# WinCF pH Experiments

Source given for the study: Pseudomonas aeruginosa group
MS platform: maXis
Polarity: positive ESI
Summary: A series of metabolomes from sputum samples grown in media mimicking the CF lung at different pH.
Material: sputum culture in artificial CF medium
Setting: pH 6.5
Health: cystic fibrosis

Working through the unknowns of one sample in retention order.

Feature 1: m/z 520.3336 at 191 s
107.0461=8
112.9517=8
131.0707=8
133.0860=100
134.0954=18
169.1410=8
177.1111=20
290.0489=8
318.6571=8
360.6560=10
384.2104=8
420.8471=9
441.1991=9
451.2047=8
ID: [M+NH4]+ of C22H46O12, probably undecaethylene glycol, OCCOCCOCCOCCOCCOCCOCCOCCOCCOCCOCCO. Class: Organooxygen compounds.
Structure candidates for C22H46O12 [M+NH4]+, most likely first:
  0.83 undecaethylene glycol, OCCOCCOCCOCCOCCOCCOCCOCCOCCOCCOCCO
  0.17 not listed
Fragment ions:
  m/z 131.0707 C6H11O3+
  m/z 133.0860 C6H13O3+ (*CCOCCOCCO)
  m/z 177.1111 C8H17O4+ (*CCOCCOCCOCCO)

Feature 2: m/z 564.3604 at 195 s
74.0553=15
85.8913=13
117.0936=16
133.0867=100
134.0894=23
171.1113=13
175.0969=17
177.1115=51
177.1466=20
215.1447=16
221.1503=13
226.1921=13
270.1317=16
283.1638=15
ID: [M+NH4]+ of C24H50O13, probably dodecaethylene glycol, OCCOCCOCCOCCOCCOCCOCCOCCOCCOCCOCCOCCO.

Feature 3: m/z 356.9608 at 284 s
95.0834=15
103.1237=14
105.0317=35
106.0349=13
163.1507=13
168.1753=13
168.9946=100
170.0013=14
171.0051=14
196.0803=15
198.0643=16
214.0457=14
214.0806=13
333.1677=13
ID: Fragments with one fitting formula: 103.1237 C5H15N2+.

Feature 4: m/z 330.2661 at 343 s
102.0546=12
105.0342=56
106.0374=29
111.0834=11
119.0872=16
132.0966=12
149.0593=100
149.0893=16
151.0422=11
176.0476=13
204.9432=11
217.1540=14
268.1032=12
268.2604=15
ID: Fragments with one fitting formula: 102.0546 C4H8NO2+.

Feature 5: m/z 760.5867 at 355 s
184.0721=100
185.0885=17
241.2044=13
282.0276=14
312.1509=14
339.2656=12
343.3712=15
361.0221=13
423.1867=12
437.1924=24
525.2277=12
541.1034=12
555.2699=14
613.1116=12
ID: Likely the lipid PC 34:1 (C42H82NO8P, [M+H]+).

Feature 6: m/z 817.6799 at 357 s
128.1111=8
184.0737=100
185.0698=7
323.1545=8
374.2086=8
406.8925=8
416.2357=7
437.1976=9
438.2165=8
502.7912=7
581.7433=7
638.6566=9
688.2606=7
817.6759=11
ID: Tentatively the lipid PC O-38:2 (C46H90NO7P, [M+NH4]+).
Fragment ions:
  m/z 184.0737 C5H15NO4P+
  m/z 185.0698 C11H9N2O+
  m/z 817.6759 C46H94N2O7P+ precursor

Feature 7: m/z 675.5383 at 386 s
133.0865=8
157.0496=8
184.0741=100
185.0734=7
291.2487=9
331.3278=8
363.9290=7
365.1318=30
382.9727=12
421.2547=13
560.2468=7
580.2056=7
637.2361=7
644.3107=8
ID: Likely formula C37H75N2O6P ([M+H]+, ion C37H76N2O6P+). This scan alone may not settle the call.
Fragment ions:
  m/z 184.0741 C5H15NO4P+

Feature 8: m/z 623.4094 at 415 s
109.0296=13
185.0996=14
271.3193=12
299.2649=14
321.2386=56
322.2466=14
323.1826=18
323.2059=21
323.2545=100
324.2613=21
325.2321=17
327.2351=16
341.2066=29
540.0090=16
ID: Not annotated.

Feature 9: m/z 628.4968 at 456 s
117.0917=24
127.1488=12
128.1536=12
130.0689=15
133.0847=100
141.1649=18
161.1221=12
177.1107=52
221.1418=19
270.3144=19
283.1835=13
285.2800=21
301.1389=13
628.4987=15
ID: Likely formula C32H66O10 ([M+NH4]+, ion C32H70NO10+).

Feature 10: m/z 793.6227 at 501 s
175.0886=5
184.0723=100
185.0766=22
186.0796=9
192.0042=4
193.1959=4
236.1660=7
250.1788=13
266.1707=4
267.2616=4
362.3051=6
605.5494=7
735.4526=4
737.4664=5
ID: Likely the lipid SM 41:5;O2 (C46H85N2O6P, [M+H]+).
Fragment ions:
  m/z 184.0723 C5H15NO4P+
  m/z 250.1788 C15H24NO2+
  m/z 362.3051 C23H40NO2+

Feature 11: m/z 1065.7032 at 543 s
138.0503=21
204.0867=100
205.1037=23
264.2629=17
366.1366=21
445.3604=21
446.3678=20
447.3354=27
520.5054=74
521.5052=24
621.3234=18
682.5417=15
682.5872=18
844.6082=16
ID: Best ion formula, uncertain: C54H101N2O18+. Class: Sphingolipids.
Structure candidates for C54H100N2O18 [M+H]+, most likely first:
  0.19 GA2 d18:1/16:0, CCCCCCCCCCCCCC=CC(O)C(COC1OC(CO)C(OC2OC(CO)C(OC3OC(CO)C(O)C(O)C3NC(C)=O)C(O)C2O)C(O)C1O)NC(=O)CCCCCCCCCCCCCCC
  0.11 GA2 d18:0/16:1, CCCCCCCCCC=CCCCCC(=O)NC(COC1OC(CO)C(OC2OC(CO)C(OC3OC(CO)C(O)C(O)C3NC(C)=O)C(O)C2O)C(O)C1O)C(O)CCCCCCCCCCCCCCC
  0.08 GA2 d20:0/14:1, CCCCC=CCCCCCCCC(=O)NC(COC1OC(CO)C(OC2OC(CO)C(OC3OC(CO)C(O)C(O)C3NC(C)=O)C(O)C2O)C(O)C1O)C(O)CCCCCCCCCCCCCCCCC
  0.05 CCCCCCCCCCCCCC=CC(O)C(COC1OC(CO)C(OC2OC(CO)C(O)C(OC3OC(CO)C(O)C(O)C3NC(C)=O)C2O)C(O)C1O)NC(=O)CCCCCCCCCCCCCCC
  0.57 not listed
Fragment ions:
  m/z 204.0867 C8H14NO5+
  m/z 445.3604 C24H49N2O5+
  m/z 446.3678 C31H46N2+•
  m/z 447.3354 C30H43N2O+
  m/z 621.3234 C28H49N2O13+
  m/z 682.5417 C36H76NO10+
  m/z 844.6082 C46H86NO12+

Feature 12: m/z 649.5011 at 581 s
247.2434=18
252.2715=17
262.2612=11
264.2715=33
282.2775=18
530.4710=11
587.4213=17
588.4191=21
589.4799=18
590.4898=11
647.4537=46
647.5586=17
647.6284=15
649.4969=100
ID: Neutral losses: C2H4O2 to 589.4799.

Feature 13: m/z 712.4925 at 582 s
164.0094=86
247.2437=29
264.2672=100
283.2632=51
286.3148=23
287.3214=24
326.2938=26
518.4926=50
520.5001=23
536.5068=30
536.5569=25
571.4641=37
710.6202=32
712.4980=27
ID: Tentatively the lipid PE 34:4 (C39H70NO8P, [M+H]+). This scan alone may not settle the call.
Fragment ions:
  m/z 164.0094 C4H7NO4P+
  m/z 264.2672 C18H34N+
  m/z 283.2632 C18H35O2+
  m/z 518.4926 C34H64NO2+
  m/z 712.4980 C39H71NO8P+ precursor

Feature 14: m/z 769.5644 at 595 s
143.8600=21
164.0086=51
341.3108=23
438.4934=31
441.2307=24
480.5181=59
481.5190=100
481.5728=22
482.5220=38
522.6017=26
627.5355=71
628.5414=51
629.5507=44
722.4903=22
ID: Neutral losses: C2H8NO4P to 628.5414.

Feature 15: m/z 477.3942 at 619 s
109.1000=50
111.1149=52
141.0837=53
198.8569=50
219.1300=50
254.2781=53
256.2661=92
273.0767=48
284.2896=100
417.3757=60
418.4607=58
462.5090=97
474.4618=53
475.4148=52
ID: Best ion formula, uncertain: C30H53O4+. Much of the strong signal is not assigned to this ion.

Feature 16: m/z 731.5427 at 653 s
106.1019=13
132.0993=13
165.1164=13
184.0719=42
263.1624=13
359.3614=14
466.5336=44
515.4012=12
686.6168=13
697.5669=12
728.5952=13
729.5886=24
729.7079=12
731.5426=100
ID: Unknown.

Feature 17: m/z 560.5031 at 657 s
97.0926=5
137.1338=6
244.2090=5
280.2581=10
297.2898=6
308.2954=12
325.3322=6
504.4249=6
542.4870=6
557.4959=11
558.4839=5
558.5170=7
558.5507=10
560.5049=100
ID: Best ion formula, uncertain: C36H66NO3+.

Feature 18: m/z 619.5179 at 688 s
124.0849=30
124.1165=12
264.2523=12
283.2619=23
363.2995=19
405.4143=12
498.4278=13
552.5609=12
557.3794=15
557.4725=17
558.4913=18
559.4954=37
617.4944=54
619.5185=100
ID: Neutral losses: C2H4O2 to 559.4954.

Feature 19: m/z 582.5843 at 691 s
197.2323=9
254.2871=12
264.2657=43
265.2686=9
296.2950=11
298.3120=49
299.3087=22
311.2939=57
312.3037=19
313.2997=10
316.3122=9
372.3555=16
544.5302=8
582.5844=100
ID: Best ion formula, uncertain: C37H76NO3+. This scan alone may not settle the call.

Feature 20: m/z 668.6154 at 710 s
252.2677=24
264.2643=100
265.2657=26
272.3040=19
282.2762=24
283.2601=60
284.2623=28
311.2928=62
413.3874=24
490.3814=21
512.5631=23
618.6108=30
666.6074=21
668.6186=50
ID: Best ion formula, uncertain: C41H82NO5+. This scan alone may not settle the call.

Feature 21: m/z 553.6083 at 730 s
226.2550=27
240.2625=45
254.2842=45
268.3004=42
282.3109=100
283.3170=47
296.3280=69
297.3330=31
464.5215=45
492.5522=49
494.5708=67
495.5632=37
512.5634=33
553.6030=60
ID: No annotation.

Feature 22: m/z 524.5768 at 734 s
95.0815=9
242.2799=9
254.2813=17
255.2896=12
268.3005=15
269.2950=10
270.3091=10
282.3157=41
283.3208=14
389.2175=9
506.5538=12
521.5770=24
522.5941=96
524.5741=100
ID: Best ion formula, uncertain: C35H74NO+.

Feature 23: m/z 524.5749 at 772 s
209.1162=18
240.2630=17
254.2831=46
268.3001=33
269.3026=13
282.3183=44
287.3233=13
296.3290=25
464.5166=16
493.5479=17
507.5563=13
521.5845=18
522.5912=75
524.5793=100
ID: Best ion formula, uncertain: C35H74NO+. This scan alone may not settle the call.
